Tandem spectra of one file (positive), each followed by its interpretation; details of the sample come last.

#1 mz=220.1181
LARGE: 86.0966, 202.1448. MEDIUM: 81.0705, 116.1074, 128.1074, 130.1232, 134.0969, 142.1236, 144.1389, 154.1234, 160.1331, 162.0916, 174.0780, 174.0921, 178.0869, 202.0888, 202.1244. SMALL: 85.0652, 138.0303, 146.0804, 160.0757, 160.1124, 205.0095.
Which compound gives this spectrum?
Likely formula C9H17NO5 ([M+H]+, ion C9H18NO5+). This scan alone may not settle the call. Eluted at 43 s.
Possible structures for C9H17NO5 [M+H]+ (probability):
- pantothenic acid, CC(C)(CO)C(O)C(=O)NCCC(=O)O (13%)
- 4-amino-2-hydroxy-2-(2-methylpropyl)pentanedioic acid, CC(C)CC(O)(CC(N)C(=O)O)C(=O)O (3%)
- not listed (84%)
Peak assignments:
- 81.0705: C6H9+
- 85.0652: C5H9O+
- 86.0966: C5H12N+
- 116.1074: C6H14NO+
- 128.1074: C7H14NO+ loss of C2H4O4
- 130.1232: C7H16NO+ loss of C2H2O4
- 142.1236: C8H16NO+ loss of CH2O4

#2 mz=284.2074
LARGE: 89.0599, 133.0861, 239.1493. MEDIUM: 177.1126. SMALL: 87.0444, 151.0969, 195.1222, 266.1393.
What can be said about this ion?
Tentatively 3,6,9,12,15-Pentaoxaheptadecan-1-ol, CCOCCOCCOCCOCCOCCO (C12H26O6, [M+NH4]+). Class: Organooxygen compounds. Eluted at 44 s.
Possible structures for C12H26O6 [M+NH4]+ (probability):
- 3,6,9,12,15-Pentaoxaheptadecan-1-ol, CCOCCOCCOCCOCCOCCO (54%)
- not listed (46%)
Peak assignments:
- 89.0599: C4H9O2+
- 133.0861: C6H13O3+
- 151.0969: C6H15O4+
- 195.1222: C8H19O5+ loss of C4H11NO
- 239.1493: C10H23O6+ loss of C2H7N

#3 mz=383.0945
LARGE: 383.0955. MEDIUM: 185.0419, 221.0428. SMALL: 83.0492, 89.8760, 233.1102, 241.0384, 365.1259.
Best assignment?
[M+Na]+ of C15H20O10; probably COc1cc(C(=O)OC2OC(CO)C(O)C(O)C2O)cc(O)c1OC or a near isomer. Eluted at 52 s.
Possible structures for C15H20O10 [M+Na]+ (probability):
- Glucosyringic acid, COc1cc(C(=O)O)cc(OC)c1OC1OC(CO)C(O)C(O)C1O (9%)
- Benzoic acid + 1O, 2MeO, O-Hex, COc1cc(C(=O)OC2OC(CO)C(O)C(O)C2O)cc(OC)c1O (8%)
- COc1cc(C(=O)OC2OC(CO)C(O)C(O)C2O)cc(O)c1OC (4%)
- not listed (79%)
Peak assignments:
- 83.0492: C5H7O+
- 185.0419: C6H10NaO5+
- 221.0428: C9H10NaO5+
- 383.0955: precursor

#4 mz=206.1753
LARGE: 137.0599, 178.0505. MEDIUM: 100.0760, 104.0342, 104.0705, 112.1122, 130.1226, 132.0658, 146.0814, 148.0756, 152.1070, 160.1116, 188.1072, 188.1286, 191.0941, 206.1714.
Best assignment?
Best ion formula, uncertain: C10H24NO3+. This scan alone may not settle the call. Eluted at 55 s.

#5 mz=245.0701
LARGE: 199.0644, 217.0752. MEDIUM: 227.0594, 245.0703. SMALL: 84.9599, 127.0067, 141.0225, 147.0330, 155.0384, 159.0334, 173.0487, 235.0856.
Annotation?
Reads as metal adduct ion. Eluted at 56 s.

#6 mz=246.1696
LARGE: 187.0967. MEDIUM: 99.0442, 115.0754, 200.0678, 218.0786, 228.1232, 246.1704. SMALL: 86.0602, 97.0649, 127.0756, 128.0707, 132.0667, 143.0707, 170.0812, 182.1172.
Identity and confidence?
Likely formula C12H24NO4 ([M]+, ion C12H24NO4+). Class: Organonitrogen compounds. Eluted at 58 s.
Peak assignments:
- 86.0602: C4H8NO+
- 97.0649: C6H9O+
- 99.0442: C5H7O2+
- 115.0754: C6H11O2+
- 127.0756: C7H11O2+
- 128.0707: C6H10NO2+
- 187.0967: C9H15O4+ loss of C3H9N
- 246.1704: precursor

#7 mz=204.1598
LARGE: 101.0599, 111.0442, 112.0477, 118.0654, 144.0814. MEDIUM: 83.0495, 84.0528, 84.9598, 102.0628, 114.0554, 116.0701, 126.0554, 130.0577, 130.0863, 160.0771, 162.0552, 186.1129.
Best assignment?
Best ion formula, uncertain: C10H22NO3+. Eluted at 59 s.

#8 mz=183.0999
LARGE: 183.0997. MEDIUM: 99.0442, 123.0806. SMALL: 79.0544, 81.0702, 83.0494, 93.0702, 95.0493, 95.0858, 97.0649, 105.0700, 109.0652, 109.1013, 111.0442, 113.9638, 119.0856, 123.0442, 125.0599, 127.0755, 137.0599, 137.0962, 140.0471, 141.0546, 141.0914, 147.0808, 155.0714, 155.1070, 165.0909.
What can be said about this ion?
Low-mass fragments fit 141.0914 C8H13O2+, 141.0546 C7H9O3+, 137.0962 C9H13O+, 127.0755 C7H11O2+, 125.0599 C7H9O2+, 123.0806 C8H11O+, 123.0442 C7H7O2+, 119.0856 C9H11+, 111.0442 C6H7O2+, 109.1013 C8H13+, 109.0652 C7H9O+, 105.0700 C8H9+, 99.0442 C5H7O2+, 97.0649 C6H9O+, 95.0858 C7H11+, 95.0493 C6H7O+, 83.0494 C5H7O+, 79.0544 C6H7+. Eluted at 60 s.

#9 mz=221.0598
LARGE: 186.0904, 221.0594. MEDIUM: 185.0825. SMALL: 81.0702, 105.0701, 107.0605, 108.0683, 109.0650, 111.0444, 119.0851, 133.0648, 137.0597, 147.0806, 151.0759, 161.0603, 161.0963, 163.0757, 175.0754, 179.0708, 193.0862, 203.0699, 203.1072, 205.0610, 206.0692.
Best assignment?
Likely formula C10H9ClN4 ([M+H]+, ion C10H10ClN4+). This scan alone may not settle the call. Eluted at 61 s.
Peak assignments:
- 185.0825: C10H9N4+ loss of HCl
- 186.0904: C10H10N4+•
- 221.0594: precursor

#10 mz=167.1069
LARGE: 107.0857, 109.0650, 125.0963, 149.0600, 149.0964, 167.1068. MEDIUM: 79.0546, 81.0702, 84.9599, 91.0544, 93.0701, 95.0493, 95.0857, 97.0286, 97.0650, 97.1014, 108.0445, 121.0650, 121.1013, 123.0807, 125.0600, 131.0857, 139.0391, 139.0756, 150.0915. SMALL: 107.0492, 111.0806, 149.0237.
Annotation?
The ion is C10H15O2+. Eluted at 63 s.
Peak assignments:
- 79.0546: C6H7+ loss of C4H8O2
- 81.0702: C6H9+ loss of C4H6O2
- 91.0544: C7H7+ loss of C3H8O2
- 93.0701: C7H9+ loss of C3H6O2
- 95.0493: C6H7O+ loss of C4H8O
- 95.0857: C7H11+ loss of C3H4O2
- 97.0286: C5H5O2+ loss of C5H10
- 97.0650: C6H9O+ loss of C4H6O
- 97.1014: C7H13+ loss of C3H2O2
- 107.0492: C7H7O+ loss of C3H8O
- 107.0857: C8H11+ loss of C2H4O2
- 109.0650: C7H9O+ loss of C3H6O
- 111.0806: C7H11O+ loss of C3H4O
- 121.0650: C8H9O+ loss of C2H6O
- 121.1013: C9H13+ loss of CH2O2
- 123.0807: C8H11O+ loss of C2H4O
- 125.0600: C7H9O2+ loss of C3H6
- 131.0857: C10H11+ loss of 2 H2O
- 139.0756: C8H11O2+ loss of C2H4
- 149.0964: C10H13O+ loss of H2O
- 167.1068: precursor

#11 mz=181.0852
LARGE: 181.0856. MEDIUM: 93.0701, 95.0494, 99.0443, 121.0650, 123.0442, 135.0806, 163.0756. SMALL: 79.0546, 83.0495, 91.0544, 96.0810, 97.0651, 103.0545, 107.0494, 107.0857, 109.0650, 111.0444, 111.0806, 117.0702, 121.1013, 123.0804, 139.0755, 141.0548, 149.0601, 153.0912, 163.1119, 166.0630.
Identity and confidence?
Mass differences fit H2O to 163.0756, CH2O2 to 135.0806, C2H4O2 to 121.0650, C2H2O3 to 107.0857. Low-mass fragments fit 141.0548 C7H9O3+, 135.0806 C9H11O+, 123.0804 C8H11O+, 123.0442 C7H7O2+, 121.1013 C9H13+, 121.0650 C8H9O+, 117.0702 C9H9+, 111.0806 C7H11O+, 111.0444 C6H7O2+, 109.0650 C7H9O+, 107.0857 C8H11+, 107.0494 C7H7O+, 103.0545 C8H7+, 99.0443 C5H7O2+, 97.0651 C6H9O+, 95.0494 C6H7O+, 93.0701 C7H9+, 91.0544 C7H7+, 83.0495 C5H7O+, 79.0546 C6H7+. Commonly read as 91.0544 (benzyl or tropylium), though other structures fit. Eluted at 65 s.

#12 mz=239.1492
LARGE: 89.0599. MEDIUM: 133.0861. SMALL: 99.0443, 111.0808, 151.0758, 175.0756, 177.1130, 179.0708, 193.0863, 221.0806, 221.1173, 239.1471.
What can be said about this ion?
Tentatively pentaethylene glycol, OCCOCCOCCOCCOCCO (C10H22O6, [M+H]+). Class: Organooxygen compounds. Eluted at 65 s.
Possible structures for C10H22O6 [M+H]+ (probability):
- pentaethylene glycol, OCCOCCOCCOCCOCCO (52%)
- 2-[2-[1-[2-(2-hydroxyethoxy)ethoxy]ethoxy]ethoxy]ethanol, CC(OCCOCCO)OCCOCCO (4%)
- not listed (44%)
Peak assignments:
- 89.0599: C4H9O2+
- 111.0808: C7H11O+
- 133.0861: C6H13O3+
- 151.0758: C9H11O2+ loss of CH12O4
- 239.1471: precursor

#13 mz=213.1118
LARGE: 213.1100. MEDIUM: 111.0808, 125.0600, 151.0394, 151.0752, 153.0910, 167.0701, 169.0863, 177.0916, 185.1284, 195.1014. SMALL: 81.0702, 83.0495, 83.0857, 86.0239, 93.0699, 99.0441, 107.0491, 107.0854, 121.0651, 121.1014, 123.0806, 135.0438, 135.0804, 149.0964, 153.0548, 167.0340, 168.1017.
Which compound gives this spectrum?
Mass differences fit H2O to 195.1014, 2 H2O to 177.0916, C2H6O to 167.0701, C2H4O2 to 153.0910. Low-mass fragments fit 153.0548 C8H9O3+, 149.0964 C10H13O+, 135.0804 C9H11O+, 125.0600 C7H9O2+, 123.0806 C8H11O+, 121.1014 C9H13+, 121.0651 C8H9O+, 111.0808 C7H11O+, 107.0854 C8H11+, 107.0491 C7H7O+, 99.0441 C5H7O2+, 93.0699 C7H9+, 83.0857 C6H11+, 83.0495 C5H7O+, 81.0702 C6H9+. Eluted at 66 s.

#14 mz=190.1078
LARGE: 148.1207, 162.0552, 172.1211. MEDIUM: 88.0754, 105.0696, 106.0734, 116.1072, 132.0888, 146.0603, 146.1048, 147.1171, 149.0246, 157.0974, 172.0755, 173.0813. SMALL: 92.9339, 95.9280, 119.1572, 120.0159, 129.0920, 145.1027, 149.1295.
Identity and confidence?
Best ion formula, uncertain: C8H16NO4+. This scan alone may not settle the call. Eluted at 67 s.

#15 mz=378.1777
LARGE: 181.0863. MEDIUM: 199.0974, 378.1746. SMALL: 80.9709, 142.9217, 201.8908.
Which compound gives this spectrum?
Best ion formula, uncertain: C16H28NO9+. This scan alone may not settle the call. Eluted at 68 s.
Peak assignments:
- 181.0863: C10H13O3+
- 199.0974: C10H15O4+
- 378.1746: precursor

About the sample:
Source given for the study: Homo sapiens
MS platform: Q Exactive
Study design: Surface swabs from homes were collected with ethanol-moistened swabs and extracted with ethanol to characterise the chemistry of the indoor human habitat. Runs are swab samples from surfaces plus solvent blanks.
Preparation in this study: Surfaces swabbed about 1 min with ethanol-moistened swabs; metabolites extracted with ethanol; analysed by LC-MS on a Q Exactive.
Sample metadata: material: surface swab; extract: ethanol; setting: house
Dataset: Homechem LCMS data
